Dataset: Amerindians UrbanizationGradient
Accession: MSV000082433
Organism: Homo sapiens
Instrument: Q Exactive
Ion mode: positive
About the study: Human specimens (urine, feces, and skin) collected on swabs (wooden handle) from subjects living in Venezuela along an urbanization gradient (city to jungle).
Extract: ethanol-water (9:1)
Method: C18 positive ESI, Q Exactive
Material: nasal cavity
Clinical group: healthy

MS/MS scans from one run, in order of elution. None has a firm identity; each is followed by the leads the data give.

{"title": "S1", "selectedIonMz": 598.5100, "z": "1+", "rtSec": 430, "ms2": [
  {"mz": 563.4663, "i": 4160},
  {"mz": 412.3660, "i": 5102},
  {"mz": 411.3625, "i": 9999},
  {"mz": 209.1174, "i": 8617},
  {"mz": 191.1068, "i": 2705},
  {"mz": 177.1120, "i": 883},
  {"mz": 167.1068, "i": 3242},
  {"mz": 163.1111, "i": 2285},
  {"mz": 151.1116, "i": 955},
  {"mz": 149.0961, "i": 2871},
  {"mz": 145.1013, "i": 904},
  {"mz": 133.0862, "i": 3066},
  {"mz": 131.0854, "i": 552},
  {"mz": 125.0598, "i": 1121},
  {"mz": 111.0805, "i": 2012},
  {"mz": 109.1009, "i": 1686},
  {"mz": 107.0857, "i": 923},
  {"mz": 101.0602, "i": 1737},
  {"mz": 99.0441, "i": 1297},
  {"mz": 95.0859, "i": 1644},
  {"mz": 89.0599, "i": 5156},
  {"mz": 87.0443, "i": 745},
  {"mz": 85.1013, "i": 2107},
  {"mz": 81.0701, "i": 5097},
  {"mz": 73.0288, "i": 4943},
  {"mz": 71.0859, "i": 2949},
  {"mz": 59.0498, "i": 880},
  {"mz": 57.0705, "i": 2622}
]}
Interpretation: By mass alone: 145.1013 C11H13+, 133.0862 C6H13O3+, 131.0854 C10H11+, 125.0598 C7H9O2+, 111.0805 C7H11O+, 109.1009 C8H13+, 107.0857 C8H11+, 101.0602 C5H9O2+, 95.0859 C7H11+, 89.0599 C4H9O2+, 87.0443 C4H7O2+, 85.1013 C6H13+, 81.0701 C6H9+, 73.0288 C3H5O2+, 71.0859 C5H11+, 59.0498 C3H7O+, 57.0705 C4H9+.

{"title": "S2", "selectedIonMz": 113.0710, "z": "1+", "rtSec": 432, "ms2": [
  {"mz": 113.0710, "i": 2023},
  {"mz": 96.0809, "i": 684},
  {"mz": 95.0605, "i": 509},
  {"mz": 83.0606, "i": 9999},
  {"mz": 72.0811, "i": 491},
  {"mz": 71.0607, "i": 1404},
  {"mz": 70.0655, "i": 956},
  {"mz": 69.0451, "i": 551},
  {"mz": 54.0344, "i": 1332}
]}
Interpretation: Likely formula C5H8N2O ([M+H]+, ion C5H9N2O+).
Peak assignments: 54.0344: C3H4N+ (loss of C2H5NO); 69.0451: C3H5N2+ (loss of C2H4O); 70.0655: C4H8N+ (loss of HNCO); 71.0607: C3H7N2+ (loss of C2H2O); 83.0606: C4H7N2+ (loss of CH2O); 95.0605: C5H7N2+ (loss of H2O); 113.0710: C5H9N2O+ (precursor)

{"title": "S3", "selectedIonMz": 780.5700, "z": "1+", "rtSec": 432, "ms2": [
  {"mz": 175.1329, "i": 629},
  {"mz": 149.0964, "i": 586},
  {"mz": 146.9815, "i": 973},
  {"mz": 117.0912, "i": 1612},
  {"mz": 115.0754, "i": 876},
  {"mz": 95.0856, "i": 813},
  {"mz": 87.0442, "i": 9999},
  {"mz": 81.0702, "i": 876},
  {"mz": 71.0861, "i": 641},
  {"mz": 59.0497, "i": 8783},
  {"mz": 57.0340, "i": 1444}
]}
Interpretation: By mass alone: 149.0964 C10H13O+, 117.0912 C6H13O2+, 115.0754 C6H11O2+, 95.0856 C7H11+, 87.0442 C4H7O2+, 81.0702 C6H9+, 71.0861 C5H11+, 59.0497 C3H7O+, 57.0340 C3H5O+.

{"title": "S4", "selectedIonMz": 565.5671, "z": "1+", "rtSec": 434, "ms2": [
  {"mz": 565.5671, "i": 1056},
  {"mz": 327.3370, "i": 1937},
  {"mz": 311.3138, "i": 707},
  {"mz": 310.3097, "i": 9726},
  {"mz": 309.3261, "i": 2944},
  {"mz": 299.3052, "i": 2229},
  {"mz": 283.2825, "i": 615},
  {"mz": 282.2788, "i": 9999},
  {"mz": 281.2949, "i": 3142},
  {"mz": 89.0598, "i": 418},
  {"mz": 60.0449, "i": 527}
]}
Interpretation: [M+H]+ of C36H72N2O2; probably N-[2-(hexadecanoylamino)ethyl]octadecanamide, CCCCCCCCCCCCCCCCCC(=O)NCCNC(=O)CCCCCCCCCCCCCCC or a near isomer. Likely class: Fatty Acyls.
Peak assignments: 60.0449: C2H6NO+; 281.2949: C18H37N2+; 282.2788: C18H36NO+; 299.3052: C18H39N2O+; 309.3261: C20H41N2+; 310.3097: C20H40NO+; 327.3370: C20H43N2O+; 565.5671: C36H73N2O2+ (precursor)
Possible structures for C36H72N2O2 [M+H]+ (probability): N-[2-(hexadecanoylamino)ethyl]octadecanamide, CCCCCCCCCCCCCCCCCC(=O)NCCNC(=O)CCCCCCCCCCCCCCC (73%); not listed (27%)

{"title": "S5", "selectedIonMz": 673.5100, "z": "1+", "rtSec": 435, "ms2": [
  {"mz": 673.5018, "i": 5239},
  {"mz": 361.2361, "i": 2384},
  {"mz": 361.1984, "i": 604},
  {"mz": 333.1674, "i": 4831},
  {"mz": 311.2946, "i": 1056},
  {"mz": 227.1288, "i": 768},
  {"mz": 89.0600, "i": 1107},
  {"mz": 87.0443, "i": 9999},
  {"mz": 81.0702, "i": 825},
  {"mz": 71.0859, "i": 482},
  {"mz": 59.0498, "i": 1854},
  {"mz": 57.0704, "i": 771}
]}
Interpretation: By mass alone: 89.0600 C4H9O2+, 87.0443 C4H7O2+, 81.0702 C6H9+, 59.0498 C3H7O+, 57.0704 C4H9+.

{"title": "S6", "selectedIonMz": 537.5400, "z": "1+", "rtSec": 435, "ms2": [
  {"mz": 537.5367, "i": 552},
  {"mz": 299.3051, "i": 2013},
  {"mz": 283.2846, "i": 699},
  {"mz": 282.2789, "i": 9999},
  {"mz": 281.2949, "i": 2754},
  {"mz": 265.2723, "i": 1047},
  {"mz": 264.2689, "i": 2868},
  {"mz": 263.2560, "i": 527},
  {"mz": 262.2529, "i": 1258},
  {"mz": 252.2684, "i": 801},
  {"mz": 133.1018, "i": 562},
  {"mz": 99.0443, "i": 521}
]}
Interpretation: By mass alone: 133.1018 C10H13+, 99.0443 C5H7O2+.

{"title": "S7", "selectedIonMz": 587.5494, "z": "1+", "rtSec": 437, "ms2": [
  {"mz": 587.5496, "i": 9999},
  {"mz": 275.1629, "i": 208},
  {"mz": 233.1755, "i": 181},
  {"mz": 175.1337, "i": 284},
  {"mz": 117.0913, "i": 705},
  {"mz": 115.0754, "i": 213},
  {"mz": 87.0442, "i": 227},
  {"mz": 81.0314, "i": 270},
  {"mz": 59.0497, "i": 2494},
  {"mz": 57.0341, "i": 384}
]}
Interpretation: [M+Na]+ of C36H72N2O2; a weak lead is N-[2-(hexadecanoylamino)ethyl]octadecanamide, CCCCCCCCCCCCCCCCCC(=O)NCCNC(=O)CCCCCCCCCCCCCCC or something close to it. This ion alone may not settle the call.
Peak assignments: 57.0341: C3H5O+; 59.0497: C3H7O+; 81.0314: C3H6NaO+; 87.0442: C4H7O2+; 115.0754: C6H11O2+; 117.0913: C6H13O2+; 587.5496: C36H72N2NaO2+ (precursor)

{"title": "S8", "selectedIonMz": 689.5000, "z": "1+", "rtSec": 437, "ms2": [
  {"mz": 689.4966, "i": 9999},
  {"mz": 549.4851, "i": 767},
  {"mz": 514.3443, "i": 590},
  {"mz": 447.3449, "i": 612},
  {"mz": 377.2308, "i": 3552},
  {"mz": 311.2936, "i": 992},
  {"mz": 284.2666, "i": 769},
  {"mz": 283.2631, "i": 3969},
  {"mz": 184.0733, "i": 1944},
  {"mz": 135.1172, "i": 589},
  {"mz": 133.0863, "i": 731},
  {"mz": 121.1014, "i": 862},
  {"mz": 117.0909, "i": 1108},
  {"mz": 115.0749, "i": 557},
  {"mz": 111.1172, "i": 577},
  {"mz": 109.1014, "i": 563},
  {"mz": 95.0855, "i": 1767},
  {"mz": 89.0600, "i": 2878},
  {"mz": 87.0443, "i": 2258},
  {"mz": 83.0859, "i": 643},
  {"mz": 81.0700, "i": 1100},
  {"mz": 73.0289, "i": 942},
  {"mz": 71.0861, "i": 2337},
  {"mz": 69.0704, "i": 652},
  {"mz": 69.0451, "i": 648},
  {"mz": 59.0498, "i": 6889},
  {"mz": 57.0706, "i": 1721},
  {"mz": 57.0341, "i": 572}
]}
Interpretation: By mass alone: 135.1172 C10H15+, 133.0863 C6H13O3+, 111.1172 C8H15+, 109.1014 C8H13+, 95.0855 C7H11+, 89.0600 C4H9O2+, 87.0443 C4H7O2+, 83.0859 C6H11+, 81.0700 C6H9+, 73.0289 C3H5O2+, 71.0861 C5H11+, 69.0704 C5H9+, 69.0451 C3H5N2+, 59.0498 C3H7O+, 57.0706 C4H9+, 57.0341 C3H5O+.

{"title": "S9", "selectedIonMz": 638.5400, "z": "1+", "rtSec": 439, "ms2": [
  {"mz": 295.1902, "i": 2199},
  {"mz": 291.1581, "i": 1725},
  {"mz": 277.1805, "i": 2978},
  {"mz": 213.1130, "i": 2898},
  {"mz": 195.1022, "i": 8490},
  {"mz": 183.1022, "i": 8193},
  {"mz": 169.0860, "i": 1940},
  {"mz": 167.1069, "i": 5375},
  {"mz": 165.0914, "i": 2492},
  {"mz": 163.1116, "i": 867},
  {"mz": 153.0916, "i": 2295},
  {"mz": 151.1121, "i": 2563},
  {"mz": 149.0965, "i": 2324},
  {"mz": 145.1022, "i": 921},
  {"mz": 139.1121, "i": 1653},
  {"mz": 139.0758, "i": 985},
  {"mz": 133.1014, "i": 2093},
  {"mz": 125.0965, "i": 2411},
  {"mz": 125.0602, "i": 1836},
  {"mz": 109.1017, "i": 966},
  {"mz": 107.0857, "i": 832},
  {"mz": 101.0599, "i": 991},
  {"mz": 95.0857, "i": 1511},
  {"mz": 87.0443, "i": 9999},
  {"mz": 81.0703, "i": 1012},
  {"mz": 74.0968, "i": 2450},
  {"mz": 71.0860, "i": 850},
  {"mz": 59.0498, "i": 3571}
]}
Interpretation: By mass alone: 151.1121 C10H15O+, 149.0965 C10H13O+, 145.1022 C11H13+, 139.1121 C9H15O+, 133.1014 C10H13+, 125.0602 C7H9O2+, 109.1017 C8H13+, 107.0857 C8H11+, 101.0599 C5H9O2+, 95.0857 C7H11+, 87.0443 C4H7O2+, 81.0703 C6H9+, 74.0968 C4H12N+, 71.0860 C5H11+, 59.0498 C3H7O+.

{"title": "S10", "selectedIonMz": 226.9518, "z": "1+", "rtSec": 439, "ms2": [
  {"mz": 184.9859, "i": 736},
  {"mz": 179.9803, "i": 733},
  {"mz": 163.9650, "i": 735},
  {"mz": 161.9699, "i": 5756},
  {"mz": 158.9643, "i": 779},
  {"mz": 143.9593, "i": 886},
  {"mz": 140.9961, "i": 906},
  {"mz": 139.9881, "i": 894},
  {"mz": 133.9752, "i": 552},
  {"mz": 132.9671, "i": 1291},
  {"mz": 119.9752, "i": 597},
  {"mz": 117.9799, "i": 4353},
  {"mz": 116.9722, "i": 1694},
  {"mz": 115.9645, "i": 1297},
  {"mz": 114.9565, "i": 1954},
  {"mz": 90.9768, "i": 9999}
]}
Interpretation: Likely inorganic or metal-containing ion.

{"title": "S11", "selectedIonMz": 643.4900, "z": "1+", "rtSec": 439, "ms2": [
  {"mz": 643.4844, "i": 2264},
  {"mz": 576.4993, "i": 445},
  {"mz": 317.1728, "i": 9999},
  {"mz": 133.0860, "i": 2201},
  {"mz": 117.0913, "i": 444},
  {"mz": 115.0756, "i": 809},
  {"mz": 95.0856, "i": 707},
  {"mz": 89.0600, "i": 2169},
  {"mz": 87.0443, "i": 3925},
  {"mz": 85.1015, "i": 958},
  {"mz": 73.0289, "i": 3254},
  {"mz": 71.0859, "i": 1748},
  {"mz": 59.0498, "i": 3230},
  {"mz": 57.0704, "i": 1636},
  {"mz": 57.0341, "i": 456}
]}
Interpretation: By mass alone: 133.0860 C6H13O3+, 115.0756 C6H11O2+, 95.0856 C7H11+, 89.0600 C4H9O2+, 87.0443 C4H7O2+, 85.1015 C6H13+, 73.0289 C3H5O2+, 71.0859 C5H11+, 59.0498 C3H7O+, 57.0704 C4H9+. Formula candidates: C35H67N2O8+, score 0.42.

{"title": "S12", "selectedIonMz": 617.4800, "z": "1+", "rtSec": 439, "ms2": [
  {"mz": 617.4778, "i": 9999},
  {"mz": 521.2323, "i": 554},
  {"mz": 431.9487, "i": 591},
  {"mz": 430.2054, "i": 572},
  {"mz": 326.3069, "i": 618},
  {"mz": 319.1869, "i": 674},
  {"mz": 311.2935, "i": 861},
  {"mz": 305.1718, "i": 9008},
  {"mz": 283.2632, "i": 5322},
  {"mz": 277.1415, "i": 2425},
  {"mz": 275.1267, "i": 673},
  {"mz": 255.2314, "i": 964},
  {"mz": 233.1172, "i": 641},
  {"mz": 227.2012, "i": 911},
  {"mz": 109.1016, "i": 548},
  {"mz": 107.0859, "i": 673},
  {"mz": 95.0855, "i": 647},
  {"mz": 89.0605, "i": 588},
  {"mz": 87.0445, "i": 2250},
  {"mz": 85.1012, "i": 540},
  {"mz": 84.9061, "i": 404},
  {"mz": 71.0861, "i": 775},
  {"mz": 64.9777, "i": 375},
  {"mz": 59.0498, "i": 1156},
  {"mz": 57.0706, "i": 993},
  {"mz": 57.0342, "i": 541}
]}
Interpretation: By mass alone: 109.1016 C8H13+, 107.0859 C8H11+, 95.0855 C7H11+, 89.0605 C4H9O2+, 87.0445 C4H7O2+, 85.1012 C6H13+, 71.0861 C5H11+, 59.0498 C3H7O+, 57.0706 C4H9+, 57.0342 C3H5O+.

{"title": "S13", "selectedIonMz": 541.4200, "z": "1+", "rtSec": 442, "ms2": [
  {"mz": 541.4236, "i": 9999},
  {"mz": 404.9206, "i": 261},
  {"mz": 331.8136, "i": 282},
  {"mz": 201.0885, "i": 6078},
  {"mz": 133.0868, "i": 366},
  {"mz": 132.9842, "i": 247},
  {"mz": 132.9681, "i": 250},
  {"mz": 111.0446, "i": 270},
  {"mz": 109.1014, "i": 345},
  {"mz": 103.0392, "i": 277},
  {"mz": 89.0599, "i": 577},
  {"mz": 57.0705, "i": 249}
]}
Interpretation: By mass alone: 133.0868 C6H13O3+, 109.1014 C8H13+, 89.0599 C4H9O2+.

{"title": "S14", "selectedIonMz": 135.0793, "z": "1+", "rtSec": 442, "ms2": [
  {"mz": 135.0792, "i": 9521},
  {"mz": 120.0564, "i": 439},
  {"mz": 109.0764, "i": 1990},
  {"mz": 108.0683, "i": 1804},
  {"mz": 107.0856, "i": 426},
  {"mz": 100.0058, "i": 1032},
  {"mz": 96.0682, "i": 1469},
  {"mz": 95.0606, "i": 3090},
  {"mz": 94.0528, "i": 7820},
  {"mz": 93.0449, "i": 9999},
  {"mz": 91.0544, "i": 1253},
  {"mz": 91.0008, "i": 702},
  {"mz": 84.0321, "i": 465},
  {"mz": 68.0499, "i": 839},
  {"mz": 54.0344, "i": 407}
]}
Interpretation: Mass differences fit HCN to 108.0683. By mass alone: 95.0606 C5H7N2+, 93.0449 C5H5N2+, 91.0544 C7H7+, 68.0499 C4H6N+.

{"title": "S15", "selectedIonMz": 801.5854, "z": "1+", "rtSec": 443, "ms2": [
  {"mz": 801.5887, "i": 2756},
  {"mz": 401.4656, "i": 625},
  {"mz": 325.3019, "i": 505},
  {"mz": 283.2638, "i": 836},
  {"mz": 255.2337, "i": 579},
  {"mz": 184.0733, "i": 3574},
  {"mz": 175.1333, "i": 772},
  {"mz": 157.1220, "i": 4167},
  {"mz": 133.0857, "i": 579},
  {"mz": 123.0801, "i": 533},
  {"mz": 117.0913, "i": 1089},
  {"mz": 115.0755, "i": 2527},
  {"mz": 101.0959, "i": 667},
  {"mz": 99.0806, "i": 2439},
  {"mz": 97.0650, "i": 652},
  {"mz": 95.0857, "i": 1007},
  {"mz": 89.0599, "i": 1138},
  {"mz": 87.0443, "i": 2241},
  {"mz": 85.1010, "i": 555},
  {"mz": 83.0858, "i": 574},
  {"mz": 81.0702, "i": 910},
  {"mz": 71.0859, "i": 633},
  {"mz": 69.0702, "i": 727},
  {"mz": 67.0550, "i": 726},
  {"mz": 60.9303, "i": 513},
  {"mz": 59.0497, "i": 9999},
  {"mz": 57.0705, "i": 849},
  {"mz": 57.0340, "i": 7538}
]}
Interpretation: By mass alone: 117.0913 C6H13O2+, 115.0755 C6H11O2+, 99.0806 C6H11O+, 97.0650 C6H9O+, 95.0857 C7H11+, 89.0599 C4H9O2+, 87.0443 C4H7O2+, 85.1010 C6H13+, 83.0858 C6H11+, 81.0702 C6H9+, 71.0859 C5H11+, 69.0702 C5H9+, 67.0550 C5H7+, 59.0497 C3H7O+, 57.0705 C4H9+, 57.0340 C3H5O+.
